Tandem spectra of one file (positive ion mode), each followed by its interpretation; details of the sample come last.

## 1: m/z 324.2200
ABUNDANT [25-100%]	324.2167 [C18H30NO4+ precursor] 124.1122 [C8H14N+]
LESS ABUNDANT [5-25%]	86.0966 [C5H12N+] 306.1341 184.1331 [C10H18NO2+] 84.0810 [C5H10N+]
LOW ABUNDANCE [0-5%]	292.1187 129.1024 120.0810 [C8H10N+] 306.0973 306.1703 257.1019 246.1098 278.1392
What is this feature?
Tentative composition C18H30NO4+. Confidence 0.75. Retention 4.0 min.

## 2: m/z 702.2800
ABUNDANT [25-100%]	144.0657 [C6H10NO3+] 182.0813 [C9H12NO3+] 255.0977 [C11H15N2O5+] 150.0552 [C8H8NO2+] 210.0762 [C10H12NO4+] 84.0446 [C4H6NO+]
LESS ABUNDANT [5-25%]	269.1132 [C12H17N2O5+] 122.0601 [C7H8NO+] 227.1030 [C10H15N2O4+] 161.0923 [C6H13N2O3+] 670.2571 [C28H40N5O14+ (CH4O lost)] 195.0766 [C9H11N2O3+] 116.0708 [C5H10NO2+] 86.0966 [C5H12N+]
Best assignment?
Tentative composition C29H44N5O15+. Confidence 0.75. Retention 3.9 min.

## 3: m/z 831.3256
ABUNDANT [25-100%]	144.0656 [C6H10NO3+] 182.0813 [C9H12NO3+] 255.0976 [C11H15N2O5+] 150.0550 [C8H8NO2+] 84.0445 [C4H6NO+] 210.0759 [C10H12NO4+]
LESS ABUNDANT [5-25%]	122.0600 [C7H8NO+] 227.1030 [C10H15N2O4+] 195.0764 [C9H11N2O3+] 168.0657 [C8H10NO3+] 273.1086 161.0924 [C6H13N2O3+] 129.1023 [C6H13N2O+] 86.0965 [C5H12N+]
What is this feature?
Tentative composition C34H51N6O18+. Confidence 0.52. Retention 3.9 min.

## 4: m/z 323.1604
ABUNDANT [25-100%]	323.1606 [C16H23N2O5+ precursor] 86.0966 [C5H12N+] 291.1343 [C15H19N2O4+ (CH4O lost)] 305.1484
LESS ABUNDANT [5-25%]	84.0810 [C5H10N+] 273.1235 [C15H17N2O3+ (CH6O2 lost)] 129.1022 [C6H13N2O+] 116.0706 [C5H10NO2+] 120.0807 [C8H10N+] 263.1382 [C14H19N2O3+ (C2H4O2 lost)] 102.0551 [C4H8NO2+] 96.0810 [C6H10N+] 291.0957 305.1091
Which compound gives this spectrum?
Tentative composition C16H23N2O5+. Confidence 0.82. Retention 3.9 min.

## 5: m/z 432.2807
ABUNDANT [25-100%]	89.0598 [C4H9O2+ from *CCOCCO] 133.0860 [C6H13O3+ from *CCOCCOCCO]
LESS ABUNDANT [5-25%]	177.1122 [C8H17O4+ from *CCOCCOCCOCCO] 415.2540 [C18H39O10+ (NH3 lost)] 87.0442 [C4H7O2+]
LOW ABUNDANCE [0-5%]	221.1385
Which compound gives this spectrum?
[M+NH4]+ of C18H38O10, probably Nonaethylene glycol, OCCOCCOCCOCCOCCOCCOCCOCCOCCO. Class: Organooxygen compounds. Confidence 0.88. Retention 3.8 min.
Structure candidates for C18H38O10 [M+NH4]+, most likely first: Nonaethylene glycol, OCCOCCOCCOCCOCCOCCOCCOCCOCCO (0.88); not listed (0.12)

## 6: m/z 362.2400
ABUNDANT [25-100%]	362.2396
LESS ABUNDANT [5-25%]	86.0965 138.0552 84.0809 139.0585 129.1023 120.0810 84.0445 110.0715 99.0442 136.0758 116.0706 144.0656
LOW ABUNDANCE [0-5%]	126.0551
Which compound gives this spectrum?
By mass alone: 144.0656 C6H10NO3+, 138.0552 C7H8NO2+, 136.0758 C8H10NO+, 129.1023 C6H13N2O+, 126.0551 C6H8NO2+, 120.0810 C8H10N+, 116.0706 C5H10NO2+, 110.0715 C5H8N3+, 99.0442 C5H7O2+, 86.0965 C5H12N+, 84.0809 C5H10N+, 84.0445 C4H6NO+. Retention 3.7 min.

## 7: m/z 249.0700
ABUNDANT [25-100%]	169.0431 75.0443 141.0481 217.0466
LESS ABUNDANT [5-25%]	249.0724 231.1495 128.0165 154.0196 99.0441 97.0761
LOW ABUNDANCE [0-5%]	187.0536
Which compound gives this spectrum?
Tentative formulas, best first: C12H13N2O2S+ (score 0.55, explains 72%). If right, neutral C12H12N2O2S, [M+H]+. Under C12H13N2O2S+: fragments: 169.0431 C7H9N2OS+, 141.0481 C6H9N2S+, 128.0165 C5H6NOS+, 99.0441 C5H7O2+, 97.0761 C5H9N2+, 75.0443 C3H7O2+. Retention 4.0 min.

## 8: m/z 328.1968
ABUNDANT [25-100%]	117.0547 [C5H9O3+] 99.0441 [C5H7O2+] 89.0598 [C4H9O2+]
LESS ABUNDANT [5-25%]	311.1711 [C13H27O8+ (NH3 lost)] 133.0860 [C6H13O3+] 161.0812 [C7H13O4+] 177.1124 [C8H17O4+] 86.0965
LOW ABUNDANCE [0-5%]	84.0809 87.0442 310.1279
Best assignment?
Tentatively COC(=O)COCCOCCOCCOCCOCCO or a related isomer (C13H26O8, [M+NH4]+). Confidence 0.52. Retention 3.8 min.
Structure candidates for C13H26O8 [M+NH4]+, most likely first: COC(=O)COCCOCCOCCOCCOCCO (0.23); not listed (0.77)

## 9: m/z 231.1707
ABUNDANT [25-100%]	203.0850 88.1122 [C5H14N+] 214.1439 [C11H20NO3+ (NH3 lost)] 170.1051 169.0973 [C8H13N2O2+ (C3H10O lost)] 84.0446 [C4H6NO+]
LESS ABUNDANT [5-25%]	86.0966 [C5H12N+] 111.0918 [C6H11N2+] 144.0658 [C6H10NO3+ (C5H13N lost)] 231.1711 [C11H23N2O3+ precursor] 146.0271 154.0865 [C8H12NO2+ (C3H11NO lost)] 83.0494 [C5H7O+] 171.1491 [C9H19N2O+ (C2H4O2 lost)]
Which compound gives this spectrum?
Ion C11H23N2O3+, likely [M+H]+ of C11H22N2O3; structure open. Class: Carboxylic acids and derivatives. Confidence 0.94. Retention 3.8 min.

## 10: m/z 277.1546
ABUNDANT [25-100%]	277.1549 [C15H21N2O3+ precursor] 206.1026 151.0755 [C9H11O2+] 136.0759 [C8H10NO+] 114.0551 [C5H8NO2+] 245.1287 [C14H17N2O2+ (CH4O lost)] 84.0810 [C5H10N+] 123.0805 [C8H11O+]
LESS ABUNDANT [5-25%]	231.1140 156.0657 [C7H10NO3+] 86.0966 [C5H12N+] 87.0442 [C4H7O2+] 213.1030 [C13H13N2O+ (C2H8O2 lost)] 107.0492 [C7H7O+]
Identity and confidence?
Tentative composition C15H21N2O3+. A better scan would help confirm this. Confidence 0.67. Retention 3.8 min.
Structure candidates for C15H20N2O3 [M+H]+, most likely first: COC12ONC(c3ccccc3O)C1N1CCC2CC1 (0.11); not listed (0.89)

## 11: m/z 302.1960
ABUNDANT [25-100%]	99.0805 [C6H11O+] 302.1959 [C15H28NO5+ precursor] 81.0701 [C6H9+] 159.0916 285.1230
LESS ABUNDANT [5-25%]	99.0441 [C5H7O2+] 243.1227 [C12H19O5+ (C3H9N lost)] 170.0601 85.0285 [C4H5O2+] 132.0808 [C9H10N+] 116.0707 [C5H10NO2+] 85.0649 [C5H9O+] 114.0550 [C5H8NO2+] 86.0965 [C5H12N+]
Best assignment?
Ion C15H28NO5+, likely [M+H]+ of C15H27NO5; structure open. A better scan would help confirm this. Confidence 0.81. Retention 3.9 min.
Structure candidates for C15H27NO5 [M+H]+, most likely first: CC1CCCC(CC(=O)OC(CC(=O)[O-])C[N+](C)(C)C)O1 (in silico) (0.10); not listed (0.90)

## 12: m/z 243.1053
ABUNDANT [25-100%]	143.0857 [C11H11+] 91.0543 [C7H7+] 161.0963 [C11H13O+ (CH6O2S lost)]
LESS ABUNDANT [5-25%]	225.0943 [C12H17O2S+ (H2O lost)] 243.1062 [C12H19O3S+ precursor] 105.0700 [C8H9+] 128.0621 [C10H8+•] 117.0699 [C9H9+] 119.0857 [C9H11+] 86.0966
LOW ABUNDANCE [0-5%]	131.0858 121.0318 133.1014
Identity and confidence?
Ion C12H19O3S+, likely [M+H]+ of C12H18O3S; structure open. Class: Benzene and substituted derivatives. Confidence 0.87. Retention 3.9 min.

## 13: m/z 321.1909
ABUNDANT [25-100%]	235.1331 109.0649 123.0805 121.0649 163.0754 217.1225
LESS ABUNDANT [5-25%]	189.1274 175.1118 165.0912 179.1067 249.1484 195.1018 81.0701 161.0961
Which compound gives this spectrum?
By mass alone: 121.0649 C8H9O+, 109.0649 C7H9O+, 81.0701 C6H9+. Retention 4.0 min.

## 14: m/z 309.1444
ABUNDANT [25-100%]	309.1445 [C15H21N2O5+ precursor] 120.0808 [C8H10N+] 221.1291 [C12H17N2O2+ (C3H4O3 lost)] 291.1702 86.0965 [C5H12N+] 162.0764 [C6H12NO4+] 294.1572
LESS ABUNDANT [5-25%]	291.1331 [C15H19N2O4+ (H2O lost)] 102.0550 [C4H8NO2+] 84.0809 [C5H10N+] 277.1193 [C14H17N2O4+ (CH4O lost)] 249.1597 129.1023 [C6H13N2O+] 234.1356 [C13H18N2O2+•]
Identity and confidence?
Ion C15H21N2O5+, likely [M+H]+ of C15H20N2O5; structure open. Class: Carboxylic acids and derivatives. Confidence 0.83. Retention 3.9 min.

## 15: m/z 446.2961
ABUNDANT [25-100%]	89.0599 [C4H9O2+] 133.0861 [C6H13O3+] 86.0966 103.0391 [C4H7O3+] 129.1023 84.0810 177.1124 [C8H17O4+]
LESS ABUNDANT [5-25%]	110.0714 415.2542 [C18H39O10+ (CH5N lost)] 120.0809 84.0445 411.1249 365.1228 393.1131
Annotation?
Tentative composition C19H44NO10+. Class: Organooxygen compounds. A better scan would help confirm this. Confidence 0.79. Retention 3.8 min.

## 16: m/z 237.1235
ABUNDANT [25-100%]	120.0809 [C8H10N+] 180.1020 [C10H14NO2+ (C2H3NO lost)] 177.1025 [C10H13N2O+ (C2H4O2 lost)]
LESS ABUNDANT [5-25%]	237.1244 [C12H17N2O3+ precursor] 89.0598 133.0859
LOW ABUNDANCE [0-5%]	205.1344 192.1019 [C11H14NO2+ (CH3NO lost)] 163.0753 [C10H11O2+ (C2H6N2O lost)] 164.1074 [C10H14NO+ (C2H3NO2 lost)] 86.0966
What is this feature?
Tentatively methyl (2S)-2-[(2-aminoacetyl)amino]-3-phenylpropanoate, COC(=O)C(Cc1ccccc1)NC(=O)CN or a related isomer (C12H16N2O3, [M+H]+). Class: Carboxylic acids and derivatives. Confidence 0.53. Retention 3.8 min.
Structure candidates for C12H16N2O3 [M+H]+, most likely first: methyl (2S)-2-[(2-aminoacetyl)amino]-3-phenylpropanoate, COC(=O)C(Cc1ccccc1)NC(=O)CN (0.53); not listed (0.47)

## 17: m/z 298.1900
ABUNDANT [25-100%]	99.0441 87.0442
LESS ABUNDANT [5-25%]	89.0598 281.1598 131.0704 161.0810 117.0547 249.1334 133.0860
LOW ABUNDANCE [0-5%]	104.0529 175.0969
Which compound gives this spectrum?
By mass alone: 133.0860 C6H13O3+, 89.0598 C4H9O2+, 87.0442 C4H7O2+. Retention 3.8 min.

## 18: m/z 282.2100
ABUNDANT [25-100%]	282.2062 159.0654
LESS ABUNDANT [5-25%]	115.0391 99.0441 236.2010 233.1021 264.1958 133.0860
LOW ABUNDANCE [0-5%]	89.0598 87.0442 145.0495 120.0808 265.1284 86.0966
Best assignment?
No confident match or formula. Retention 3.8 min.

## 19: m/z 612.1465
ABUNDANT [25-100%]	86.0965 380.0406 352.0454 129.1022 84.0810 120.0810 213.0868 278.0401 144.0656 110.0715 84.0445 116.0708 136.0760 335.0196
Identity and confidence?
By mass alone: 144.0656 C6H10NO3+, 136.0760 C8H10NO+, 129.1022 C6H13N2O+, 120.0810 C8H10N+, 116.0708 C5H10NO2+, 110.0715 C5H8N3+, 86.0965 C5H12N+, 84.0810 C5H10N+, 84.0445 C4H6NO+. Retention 3.8 min.

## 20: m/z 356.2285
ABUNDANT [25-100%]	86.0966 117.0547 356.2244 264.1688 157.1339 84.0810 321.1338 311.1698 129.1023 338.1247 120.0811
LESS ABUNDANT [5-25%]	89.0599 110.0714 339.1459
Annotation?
Losses from the precursor: C2H7N to 311.1698. By mass alone: 157.1339 C8H17N2O+, 129.1023 C6H13N2O+, 120.0811 C8H10N+, 117.0547 C5H9O3+, 110.0714 C5H8N3+, 89.0599 C4H9O2+, 86.0966 C5H12N+, 84.0810 C5H10N+. Retention 3.8 min.

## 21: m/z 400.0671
ABUNDANT [25-100%]	105.9780 110.9392 153.9815 [C2H4NO5S+] 145.0608 [C5H9N2O3+] 271.0240 [C7H15N2O3S3+] 253.9975 [C7H12NO3S3+] 86.0965 [C5H12N+] 365.1235
LESS ABUNDANT [5-25%]	223.0209 [C6H11N2O3S2+] 144.0656 [C6H10NO3+] 84.0445 [C4H6NO+] 319.1176 84.0810 [C5H10N+] 120.0810 [C8H10N+]
What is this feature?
Ion C12H22N3O6S3+, likely [M+H]+ of C12H21N3O6S3; structure open. A better scan would help confirm this. Confidence 0.73. Retention 4.0 min.

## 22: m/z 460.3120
ABUNDANT [25-100%]	89.0598 [C4H9O2+] 133.0860 [C6H13O3+] 86.0966 415.2540 [C18H39O10+ (C2H7N lost)] 177.1124 [C8H17O4+] 84.0810
LESS ABUNDANT [5-25%]	129.1023 283.1751 [C12H27O7+] 84.0445 120.0810 407.1350 102.0550 110.0716 116.0706
What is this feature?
Tentative composition C20H46NO10+. Confidence 0.65. Retention 3.9 min.

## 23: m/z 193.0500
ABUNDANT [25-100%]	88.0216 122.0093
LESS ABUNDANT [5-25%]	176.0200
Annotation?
Tentative composition C10H9O4+. A better scan would help confirm this. Much of the strong signal is not assigned to this ion. Retention 3.9 min.

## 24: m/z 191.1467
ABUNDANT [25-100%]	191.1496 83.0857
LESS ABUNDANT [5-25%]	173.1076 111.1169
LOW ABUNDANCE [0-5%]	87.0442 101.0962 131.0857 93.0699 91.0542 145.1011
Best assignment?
By mass alone: 101.0962 C6H13O+. Tentative formulas, best first: C10H23OS+ (score 0.38, explains 52%). Retention 3.9 min.

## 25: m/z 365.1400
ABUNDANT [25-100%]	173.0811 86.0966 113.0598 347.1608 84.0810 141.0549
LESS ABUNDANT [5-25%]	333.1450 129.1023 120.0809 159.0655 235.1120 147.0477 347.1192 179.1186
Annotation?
By mass alone: 173.0811 C8H13O4+, 159.0655 C7H11O4+, 141.0549 C7H9O3+, 129.1023 C6H13N2O+, 120.0809 C8H10N+, 113.0598 C6H9O2+, 86.0966 C5H12N+, 84.0810 C5H10N+. Retention 3.9 min.

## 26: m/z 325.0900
ABUNDANT [25-100%]	86.0966 [C5H12N+] 166.0864 [C9H12NO2+] 149.0601 [C9H9O2+] 84.0810 [C5H10N+] 120.0809 [C8H10N+] 127.0756 [C7H11O2+] 307.1263 293.1133 87.0442 [C4H7O2+] 165.0040 [C5H9O2S2+] 129.1025 [C6H13N2O+] 84.0445 [C4H6NO+]
LESS ABUNDANT [5-25%]	261.1139 293.1503
Annotation?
Tentative composition C11H21N2O5S2+. A better scan would help confirm this. Confidence 0.65. Retention 3.9 min.

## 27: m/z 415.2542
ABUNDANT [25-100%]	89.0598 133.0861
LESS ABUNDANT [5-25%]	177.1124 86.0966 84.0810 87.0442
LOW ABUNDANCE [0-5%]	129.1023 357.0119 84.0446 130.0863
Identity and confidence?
By mass alone: 133.0861 C6H13O3+, 89.0598 C4H9O2+, 87.0442 C4H7O2+, 86.0966 C5H12N+, 84.0810 C5H10N+. Retention 3.9 min.

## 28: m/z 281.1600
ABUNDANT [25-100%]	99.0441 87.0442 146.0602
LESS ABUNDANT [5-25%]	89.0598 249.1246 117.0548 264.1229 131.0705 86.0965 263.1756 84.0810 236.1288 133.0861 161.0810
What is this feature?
By mass alone: 161.0810 C7H13O4+, 133.0861 C6H13O3+, 131.0705 C6H11O3+, 117.0548 C5H9O3+, 89.0598 C4H9O2+, 87.0442 C4H7O2+, 86.0965 C5H12N+, 84.0810 C5H10N+. Retention 3.8 min.

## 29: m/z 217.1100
ABUNDANT [25-100%]	111.0441 [C6H7O2+] 129.0547 [C6H9O3+ (C4H8O2 lost)] 217.1077 [C10H17O5+ precursor] 115.0754 [C6H11O2+] 83.0493 [C5H7O+]
LESS ABUNDANT [5-25%]	143.0704 [C7H11O3+ (C3H6O2 lost)] 161.0809 [C7H13O4+ (C3H4O lost)] 101.0598 [C5H9O2+] 97.0649 [C6H9O+] 123.0805 [C8H11O+ (C2H6O4 lost)] 147.0653 [C6H11O4+ (C4H6O lost)]
LOW ABUNDANCE [0-5%]	157.0864 139.0754
What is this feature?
Ion C10H17O5+, likely [M+H]+ of C10H16O5; structure open. Confidence 0.72. Retention 3.8 min.

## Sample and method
Source given for the study: environmental samples
Acquired on: Q Exactive
Run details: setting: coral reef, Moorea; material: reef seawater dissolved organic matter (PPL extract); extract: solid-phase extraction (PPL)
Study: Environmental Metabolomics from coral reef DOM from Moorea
